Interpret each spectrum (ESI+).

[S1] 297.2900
57.0706	7	C4H9+
64.0164	8
69.0703	6	C5H9+
80.9482	11
82.9455	12
83.0860	9	C6H11+
88.0762	10	C4H10NO+
97.1012	6	C7H13+
217.1502	29
217.1771	20
222.9384	6
232.9221	10
250.9326	17
256.2634	100	C16H34NO+ loss of C2H3N
Call: [M+CH3CN+H]+ of C16H33NO; a weak lead is Palmitamide, CCCCCCCCCCCCCCCC(N)=O or something close to it. Another ion of the same compound would help confirm this. Confidence 0.51. Observed at 649 s.

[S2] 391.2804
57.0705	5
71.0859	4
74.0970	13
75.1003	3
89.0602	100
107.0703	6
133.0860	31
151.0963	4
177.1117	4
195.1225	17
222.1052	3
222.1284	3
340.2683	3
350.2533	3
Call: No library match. Formula candidates: C19H39N2O6+, score 0.41. Fragments with one fitting formula: 133.0860 C6H13O3+, 107.0703 C4H11O3+, 89.0602 C4H9O2+, 74.0970 C4H12N+, 57.0705 C4H9+. Commonly read as 133.0860 (polyethylene glycol unit), 89.0602 (polyethylene glycol unit), though other structures fit. Observed at 653 s.

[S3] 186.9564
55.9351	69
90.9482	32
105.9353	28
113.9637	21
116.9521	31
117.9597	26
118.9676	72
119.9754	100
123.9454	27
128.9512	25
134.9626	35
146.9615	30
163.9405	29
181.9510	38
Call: Likely inorganic or metal-containing ion. Confidence 0.80. Observed at 867 s.

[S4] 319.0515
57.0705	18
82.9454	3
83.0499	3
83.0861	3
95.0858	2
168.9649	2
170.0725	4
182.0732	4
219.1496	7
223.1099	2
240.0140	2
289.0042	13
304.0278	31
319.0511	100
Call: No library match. No confident formula. Fragments with one fitting formula: 95.0858 C7H11+, 83.0861 C6H11+, 83.0499 C5H7O+, 57.0705 C4H9+. Observed at 623 s.

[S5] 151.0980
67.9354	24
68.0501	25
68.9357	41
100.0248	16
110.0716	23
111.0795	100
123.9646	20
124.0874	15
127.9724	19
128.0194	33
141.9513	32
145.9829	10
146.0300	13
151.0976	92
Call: Ion formula probably C7H11N4+. This spectrum alone may not be enough to confirm it. Observed at 880 s.

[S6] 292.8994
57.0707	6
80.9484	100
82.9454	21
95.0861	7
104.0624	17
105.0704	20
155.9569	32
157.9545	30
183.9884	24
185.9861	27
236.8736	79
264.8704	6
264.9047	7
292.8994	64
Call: Likely inorganic or metal-containing ion. Confidence 0.65. Observed at 629 s.

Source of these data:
Source given for the study: environmental samples
MS platform: Q Exactive
This injection: setting: shipboard incubation experiment; material: seawater dissolved organic matter (PPL extract); method: LC-MS/MS positive mode, Q Exactive
Title: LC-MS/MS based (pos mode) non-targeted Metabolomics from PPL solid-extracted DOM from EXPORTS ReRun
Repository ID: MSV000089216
